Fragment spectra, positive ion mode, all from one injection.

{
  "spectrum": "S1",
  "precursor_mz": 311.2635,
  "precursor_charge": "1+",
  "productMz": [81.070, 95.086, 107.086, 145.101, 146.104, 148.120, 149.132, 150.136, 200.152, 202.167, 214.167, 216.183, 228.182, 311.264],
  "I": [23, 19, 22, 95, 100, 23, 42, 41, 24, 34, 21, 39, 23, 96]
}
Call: Fragments with one fitting formula: 107.086 C8H11+, 95.086 C7H11+, 81.070 C6H9+. tR 5.4 min.

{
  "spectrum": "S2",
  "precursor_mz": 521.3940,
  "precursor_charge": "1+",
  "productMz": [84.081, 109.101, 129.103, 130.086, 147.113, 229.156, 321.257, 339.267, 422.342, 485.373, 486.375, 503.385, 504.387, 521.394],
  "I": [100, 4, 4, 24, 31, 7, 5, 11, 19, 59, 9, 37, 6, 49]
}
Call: Likely CC(CCC(=O)NCCCCC(N)C(=O)O)C1CCC2C3CCC4CC(O)CCC4(C)C3CC(O)C12C or a close isomer (C30H52N2O5, [M+H]+). tR 4.6 min.
Fragment ions: 84.081: C5H10N+ | 109.101: C8H13+ | 129.103: C6H13N2O+ | 130.086: C6H12NO2+ | 147.113: C6H15N2O2+ | 229.156: C11H21N2O3+ | 422.342: C29H44NO+ (CH9NO4 lost) | 485.373: C30H49N2O3+ (2 H2O lost) | 503.385: C30H51N2O4+ (H2O lost) | 521.394: precursor
Structure candidates for C30H52N2O5 [M+H]+, most likely first: Lys-CDCA, CC(CCC(=O)NC(CCCCN)C(=O)O)C1CCC2C3C(O)CC4CC(O)CCC4(C)C3CCC12C: 0.05 | CC(CCC(=O)NCCCCC(N)C(=O)O)C1CCC2C3C(O)CC4CC(O)CCC4(C)C3CCC12C (in silico): 0.04 | CC(CCC(=O)NCCCCC(N)C(=O)O)C1CCC2C3CCC4CC(O)CCC4(C)C3CC(O)C12C: 0.04 | CC(CCC(=O)NCCCCC(N)C(=O)O)C1CCC2C3CC(O)C4CC(O)CCC4(C)C3CCC12C (in silico): 0.04 | something else: 0.83

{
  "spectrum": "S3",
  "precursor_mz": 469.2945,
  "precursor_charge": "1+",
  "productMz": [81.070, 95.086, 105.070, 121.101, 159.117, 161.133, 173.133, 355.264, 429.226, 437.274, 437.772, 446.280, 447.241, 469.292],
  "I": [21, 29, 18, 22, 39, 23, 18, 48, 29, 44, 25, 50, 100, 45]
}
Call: Fragments with one fitting formula: 173.133 C13H17+, 161.133 C12H17+, 159.117 C12H15+, 121.101 C9H13+, 105.070 C8H9+, 95.086 C7H11+, 81.070 C6H9+. tR 4.7 min.

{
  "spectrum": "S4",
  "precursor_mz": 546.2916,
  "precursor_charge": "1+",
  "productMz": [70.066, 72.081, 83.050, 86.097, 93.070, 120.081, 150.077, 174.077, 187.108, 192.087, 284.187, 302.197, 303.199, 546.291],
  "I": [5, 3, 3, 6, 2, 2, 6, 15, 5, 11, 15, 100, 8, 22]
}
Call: Fragments with one fitting formula: 174.077 C8H8N5+, 150.077 C6H8N5+, 86.097 C5H12N+, 70.066 C4H8N+. Ranked ion formulas (unconfirmed): C27H40N5O7+ (score 0.13, explains 94%). tR 3.3 min.

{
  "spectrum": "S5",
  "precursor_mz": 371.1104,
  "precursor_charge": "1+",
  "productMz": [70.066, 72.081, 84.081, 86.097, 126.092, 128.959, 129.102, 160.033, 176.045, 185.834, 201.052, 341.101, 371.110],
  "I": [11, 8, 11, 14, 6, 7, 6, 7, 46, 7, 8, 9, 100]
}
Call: Mass differences fit CH2O to 341.101. Fragments with one fitting formula: 129.102 C6H13N2O+, 126.092 C7H12NO+, 86.097 C5H12N+, 84.081 C5H10N+, 72.081 C4H10N+. Often a marker: 86.097 (leucine or isoleucine immonium), 84.081 (lysine or pipecolate immonium); isomers are possible. tR 3.0 min.

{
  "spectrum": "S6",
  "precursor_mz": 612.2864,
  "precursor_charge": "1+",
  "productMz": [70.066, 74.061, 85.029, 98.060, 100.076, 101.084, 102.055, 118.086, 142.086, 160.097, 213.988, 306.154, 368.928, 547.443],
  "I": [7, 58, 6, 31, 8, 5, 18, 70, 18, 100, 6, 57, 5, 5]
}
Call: Fragments with one fitting formula: 160.097 C7H14NO3+, 142.086 C7H12NO2+, 118.086 C5H12NO2+, 102.055 C4H8NO2+, 100.076 C5H10NO+, 98.060 C5H8NO+, 74.061 C3H8NO+, 70.066 C4H8N+. Ranked ion formulas (unconfirmed): C27H50NO10S2+ (score 0.10, explains 85%). tR 2.3 min.

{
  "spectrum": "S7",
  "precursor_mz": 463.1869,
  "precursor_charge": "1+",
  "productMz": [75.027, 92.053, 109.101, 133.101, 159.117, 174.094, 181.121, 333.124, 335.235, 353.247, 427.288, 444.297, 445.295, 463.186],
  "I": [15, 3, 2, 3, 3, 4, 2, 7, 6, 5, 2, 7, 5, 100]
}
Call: Fragments with one fitting formula: 159.117 C12H15+, 133.101 C10H13+, 109.101 C8H13+. tR 4.4 min.

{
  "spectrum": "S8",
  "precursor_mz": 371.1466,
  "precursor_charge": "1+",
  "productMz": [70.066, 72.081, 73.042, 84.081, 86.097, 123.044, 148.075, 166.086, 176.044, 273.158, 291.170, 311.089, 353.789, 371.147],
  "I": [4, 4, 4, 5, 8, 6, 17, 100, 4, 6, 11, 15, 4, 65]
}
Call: Fragments with one fitting formula: 123.044 C7H7O2+, 86.097 C5H12N+, 84.081 C5H10N+. tR 3.0 min.

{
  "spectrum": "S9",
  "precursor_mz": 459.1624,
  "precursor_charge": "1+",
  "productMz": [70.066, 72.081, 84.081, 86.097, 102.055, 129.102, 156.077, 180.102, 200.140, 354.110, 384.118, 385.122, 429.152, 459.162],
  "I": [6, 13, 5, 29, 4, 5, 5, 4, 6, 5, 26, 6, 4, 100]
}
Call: Mass differences fit CH2O to 429.152. Fragments with one fitting formula: 156.077 C6H10N3O2+, 102.055 C4H8NO2+, 86.097 C5H12N+, 84.081 C5H10N+, 72.081 C4H10N+, 70.066 C4H8N+. Often a marker: 86.097 (leucine or isoleucine immonium), 84.081 (lysine or pipecolate immonium), 70.066 (proline immonium); isomers are possible. tR 3.0 min.

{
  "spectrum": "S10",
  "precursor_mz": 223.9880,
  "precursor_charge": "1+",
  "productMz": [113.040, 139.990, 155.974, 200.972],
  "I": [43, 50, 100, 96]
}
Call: Reads as inorganic or metal-containing ion. This scan alone may not settle the call. tR 7.5 min.

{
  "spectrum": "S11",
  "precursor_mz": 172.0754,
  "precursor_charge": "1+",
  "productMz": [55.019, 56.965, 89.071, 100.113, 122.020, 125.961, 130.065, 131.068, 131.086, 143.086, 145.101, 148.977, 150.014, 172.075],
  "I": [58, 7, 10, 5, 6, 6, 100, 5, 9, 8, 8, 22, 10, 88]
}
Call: Tentatively Indole-3-propionic acid, O=C(O)CCc1c[nH]c2ccccc12 (C11H11NO2, [M+H-H2O]+). Likely class: Indoles and derivatives. tR 3.7 min.
Fragment ions: 55.019: C3H3O+ (C8H7N lost) | 130.065: C9H8N+ (C2H2O lost) | 172.075: precursor
Structure candidates for C11H11NO2 [M+H-H2O]+, most likely first: Indole-3-propionic acid, O=C(O)CCc1c[nH]c2ccccc12: 0.53 | something else: 0.47

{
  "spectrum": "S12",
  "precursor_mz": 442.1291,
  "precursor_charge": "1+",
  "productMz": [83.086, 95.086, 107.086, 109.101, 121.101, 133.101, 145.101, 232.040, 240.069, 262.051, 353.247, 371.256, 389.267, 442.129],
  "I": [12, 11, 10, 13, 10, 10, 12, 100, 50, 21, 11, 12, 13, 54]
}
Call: Fragments with one fitting formula: 145.101 C11H13+, 133.101 C10H13+, 121.101 C9H13+, 109.101 C8H13+, 107.086 C8H11+, 95.086 C7H11+. tR 4.4 min.

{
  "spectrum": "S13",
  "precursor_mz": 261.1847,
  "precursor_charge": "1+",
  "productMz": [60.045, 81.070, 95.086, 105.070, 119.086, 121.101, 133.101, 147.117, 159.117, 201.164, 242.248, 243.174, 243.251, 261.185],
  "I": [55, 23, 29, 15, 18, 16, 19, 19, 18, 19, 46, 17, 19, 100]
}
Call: Best ion formula, uncertain: C17H25O2+. tR 5.0 min.
Fragment ions: 81.070: C6H9+ (C11H16O2 lost) | 95.086: C7H11+ (C10H14O2 lost) | 105.070: C8H9+ (C9H16O2 lost) | 119.086: C9H11+ (C8H14O2 lost) | 121.101: C9H13+ (C8H12O2 lost) | 133.101: C10H13+ (C7H12O2 lost) | 147.117: C11H15+ (C6H10O2 lost) | 159.117: C12H15+ (C5H10O2 lost) | 201.164: C15H21+ (C2H4O2 lost) | 243.174: C17H23O+ (H2O lost) | 261.185: precursor

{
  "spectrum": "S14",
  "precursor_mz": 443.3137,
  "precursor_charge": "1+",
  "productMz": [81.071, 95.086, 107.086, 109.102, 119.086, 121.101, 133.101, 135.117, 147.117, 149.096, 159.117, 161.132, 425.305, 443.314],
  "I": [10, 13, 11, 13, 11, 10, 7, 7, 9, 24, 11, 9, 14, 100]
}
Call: Best ion formula, uncertain: C28H43O4+. tR 5.3 min.
Fragment ions: 81.071: C6H9+ | 95.086: C7H11+ | 107.086: C8H11+ | 109.102: C8H13+ | 119.086: C9H11+ | 121.101: C9H13+ | 133.101: C10H13+ | 135.117: C10H15+ | 147.117: C11H15+ | 149.096: C10H13O+ | 159.117: C12H15+ | 161.132: C12H17+ | 425.305: C28H41O3+ (H2O lost) | 443.314: precursor

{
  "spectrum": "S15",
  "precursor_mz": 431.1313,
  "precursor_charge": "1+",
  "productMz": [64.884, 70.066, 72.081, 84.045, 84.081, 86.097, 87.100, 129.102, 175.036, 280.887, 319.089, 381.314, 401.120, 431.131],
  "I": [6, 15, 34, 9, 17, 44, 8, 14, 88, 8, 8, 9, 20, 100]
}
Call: Mass differences fit CH2O to 401.120. Fragments with one fitting formula: 129.102 C6H13N2O+, 86.097 C5H12N+, 84.081 C5H10N+, 84.045 C4H6NO+, 72.081 C4H10N+, 70.066 C4H8N+. Often a marker: 86.097 (leucine or isoleucine immonium), 84.081 (lysine or pipecolate immonium), 70.066 (proline immonium); isomers are possible. tR 2.3 min.

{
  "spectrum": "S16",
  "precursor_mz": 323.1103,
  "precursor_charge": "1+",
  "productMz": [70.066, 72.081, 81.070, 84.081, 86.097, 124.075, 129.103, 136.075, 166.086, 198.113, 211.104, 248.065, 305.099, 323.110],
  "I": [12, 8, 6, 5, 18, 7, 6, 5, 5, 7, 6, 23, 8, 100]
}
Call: Fragments with one fitting formula: 136.075 C8H10NO+, 129.103 C6H13N2O+, 124.075 C7H10NO+, 86.097 C5H12N+, 84.081 C5H10N+, 81.070 C6H9+, 72.081 C4H10N+, 70.066 C4H8N+. Often a marker: 136.075 (tyrosine immonium), 86.097 (leucine or isoleucine immonium), 84.081 (lysine or pipecolate immonium); isomers are possible. Ranked ion formulas (unconfirmed): C12H15N6O5+ (score 0.15, explains 83%). tR 2.8 min.

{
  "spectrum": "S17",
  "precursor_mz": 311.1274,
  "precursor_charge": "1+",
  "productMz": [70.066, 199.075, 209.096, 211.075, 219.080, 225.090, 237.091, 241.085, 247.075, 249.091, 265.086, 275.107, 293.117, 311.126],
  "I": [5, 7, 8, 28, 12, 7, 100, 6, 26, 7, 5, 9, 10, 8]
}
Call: Likely formula C19H18O4 ([M+H]+, ion C19H19O4+). tR 3.2 min.
Fragment ions: 199.075: C13H11O2+ (C6H8O2 lost) | 209.096: C15H13O+ (C4H6O3 lost) | 211.075: C14H11O2+ (C5H8O2 lost) | 219.080: C16H11O+ (C3H8O3 lost) | 225.090: C15H13O2+ (C4H6O2 lost) | 237.091: C16H13O2+ (C3H6O2 lost) | 247.075: C17H11O2+ (C2H8O2 lost) | 249.091: C17H13O2+ (C2H6O2 lost) | 265.086: C17H13O3+ (C2H6O lost) | 275.107: C19H15O2+ (2 H2O lost) | 293.117: C19H17O3+ (H2O lost) | 311.126: precursor
Structure candidates for C19H18O4 [M+H]+, most likely first: O=C1CCc2ccc(O)c(c2)-c2cc(ccc2O)CCC2OC12: 0.17 | O=C1C=CCCc2ccc(O)c(c2)-c2cc(ccc2O)CC1O: 0.07 | O=C1Cc2ccc(O)c(c2)-c2cc(ccc2O)CCCC2OC12: 0.05 | O=C1C=CC(O)Cc2ccc(O)c(c2)-c2cc(ccc2O)CC1: 0.03 | something else: 0.68

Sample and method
Species: Rattus norvegicus
MS platform: Q Exactive
Sample: time: time point 2; treatment: control diet; extract: methanol-water methanol-water (1:1); strain: Sprague Dawley; method: C18 reverse phase, positive mode, Q Exactive; material: feces; latitude and longitude as deposited: 42.06 N, 87.67 W
Title: ONR Primary - Stool and Plasma
Repository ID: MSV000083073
